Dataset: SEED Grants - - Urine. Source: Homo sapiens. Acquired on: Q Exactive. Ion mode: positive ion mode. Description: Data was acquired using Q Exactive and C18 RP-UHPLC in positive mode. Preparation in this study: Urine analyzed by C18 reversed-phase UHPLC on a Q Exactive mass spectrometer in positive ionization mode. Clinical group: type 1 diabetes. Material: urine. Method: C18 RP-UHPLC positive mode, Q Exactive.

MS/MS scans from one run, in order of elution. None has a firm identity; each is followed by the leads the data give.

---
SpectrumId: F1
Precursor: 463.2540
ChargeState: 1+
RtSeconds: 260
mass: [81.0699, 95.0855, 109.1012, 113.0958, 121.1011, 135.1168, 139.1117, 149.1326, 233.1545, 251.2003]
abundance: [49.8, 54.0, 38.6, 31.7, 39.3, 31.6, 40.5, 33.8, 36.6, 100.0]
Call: Ion formula probably C22H39O10+.
Peaks: m/z 251.2003 C16H27O2+; m/z 233.1545 C15H21O2+; m/z 149.1326 C11H17+; m/z 139.1117 C9H15O+; m/z 135.1168 C10H15+; m/z 121.1011 C9H13+; m/z 113.0958 C7H13O+; m/z 109.1012 C8H13+; m/z 95.0855 C7H11+; m/z 81.0699 C6H9+

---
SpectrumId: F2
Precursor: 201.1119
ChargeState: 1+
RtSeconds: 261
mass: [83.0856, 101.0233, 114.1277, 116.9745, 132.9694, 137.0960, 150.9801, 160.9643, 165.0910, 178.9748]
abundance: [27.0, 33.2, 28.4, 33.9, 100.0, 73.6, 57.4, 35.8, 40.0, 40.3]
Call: Ion formula probably C10H17O4+. May be an in-source fragment. Some main peaks are unassigned, so the spectrum may be mixed.

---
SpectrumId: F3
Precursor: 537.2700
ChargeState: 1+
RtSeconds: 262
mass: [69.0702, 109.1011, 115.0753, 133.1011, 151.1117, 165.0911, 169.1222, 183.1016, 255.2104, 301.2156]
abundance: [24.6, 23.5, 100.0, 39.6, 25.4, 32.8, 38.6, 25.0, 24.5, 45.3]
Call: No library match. Candidate ion formulas, none certain: C28H41O10+ (97% of fragment height). Under C28H41O10+: main product ions: 301.2156 C20H29O2+, 255.2104 C19H27+, 183.1016 C10H15O3+, 169.1222 C10H17O2+, 165.0911 C10H13O2+, 151.1117 C10H15O+, 133.1011 C10H13+, 115.0753 C6H11O2+, 109.1011 C8H13+, 69.0702 C5H9+.

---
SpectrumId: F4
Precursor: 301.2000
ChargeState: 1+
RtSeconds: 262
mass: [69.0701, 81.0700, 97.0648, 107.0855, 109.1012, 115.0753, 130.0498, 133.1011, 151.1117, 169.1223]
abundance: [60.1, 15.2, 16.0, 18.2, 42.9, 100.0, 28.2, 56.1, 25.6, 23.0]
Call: Ion formula probably C16H29O5+. Another ion of the same compound would help confirm this.
Peaks: m/z 169.1223 C10H17O2+ loss of C6H12O3; m/z 151.1117 C10H15O+ loss of C6H14O4; m/z 133.1011 C10H13+ loss of C6H16O5; m/z 115.0753 C6H11O2+ loss of C10H18O3; m/z 109.1012 C8H13+ loss of C8H16O5; m/z 107.0855 C8H11+ loss of C8H18O5; m/z 97.0648 C6H9O+; m/z 81.0700 C6H9+; m/z 69.0701 C5H9+

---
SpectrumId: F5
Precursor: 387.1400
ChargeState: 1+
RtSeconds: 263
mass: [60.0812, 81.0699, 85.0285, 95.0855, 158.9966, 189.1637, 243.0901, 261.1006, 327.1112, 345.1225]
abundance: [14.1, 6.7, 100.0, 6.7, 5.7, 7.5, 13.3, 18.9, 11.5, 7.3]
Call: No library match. Formula: undetermined. Low-mass fragments fit 95.0855 C7H11+, 85.0285 C4H5O2+, 81.0699 C6H9+, 60.0812 C3H10N+. Commonly read as 85.0285 (the acylcarnitine marker), though other structures fit.

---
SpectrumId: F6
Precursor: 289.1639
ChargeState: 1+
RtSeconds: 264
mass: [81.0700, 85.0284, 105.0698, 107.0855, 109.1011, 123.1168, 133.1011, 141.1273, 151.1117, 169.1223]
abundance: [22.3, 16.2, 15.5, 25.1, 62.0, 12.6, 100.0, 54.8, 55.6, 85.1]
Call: Ion formula probably C14H25O6+.
Peaks: m/z 169.1223 C10H17O2+ loss of C4H8O4; m/z 151.1117 C10H15O+ loss of C4H10O5; m/z 141.1273 C9H17O+ loss of C5H8O5; m/z 133.1011 C10H13+ loss of C4H12O6; m/z 123.1168 C9H15+ loss of C5H10O6; m/z 109.1011 C8H13+ loss of C6H12O6; m/z 107.0855 C8H11+ loss of C6H14O6; m/z 105.0698 C8H9+ loss of C6H16O6; m/z 85.0284 C4H5O2+; m/z 81.0700 C6H9+

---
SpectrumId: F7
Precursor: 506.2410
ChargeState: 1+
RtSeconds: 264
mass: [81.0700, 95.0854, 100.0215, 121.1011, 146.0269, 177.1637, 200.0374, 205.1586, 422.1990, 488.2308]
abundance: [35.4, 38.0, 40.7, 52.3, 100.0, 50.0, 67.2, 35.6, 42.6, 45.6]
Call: Ion formula probably C23H40NO9S+.
Peaks: m/z 488.2308 C23H38NO8S+ loss of H2O; m/z 422.1990 C22H32NO5S+ loss of CH8O4; m/z 205.1586 C14H21O+; m/z 200.0374 C8H10NO3S+; m/z 177.1637 C13H21+; m/z 146.0269 C5H8NO2S+; m/z 121.1011 C9H13+; m/z 100.0215 C4H6NS+; m/z 95.0854 C7H11+; m/z 81.0700 C6H9+

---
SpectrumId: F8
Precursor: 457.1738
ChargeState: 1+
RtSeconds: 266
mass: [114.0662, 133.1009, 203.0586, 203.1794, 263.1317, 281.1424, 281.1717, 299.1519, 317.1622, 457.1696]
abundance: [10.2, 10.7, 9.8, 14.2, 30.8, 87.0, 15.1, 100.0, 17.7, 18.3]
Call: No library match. Formula: undetermined. Precursor loses C6H8O6 to 281.1424. Low-mass fragments fit 133.1009 C10H13+, 114.0662 C4H8N3O+.
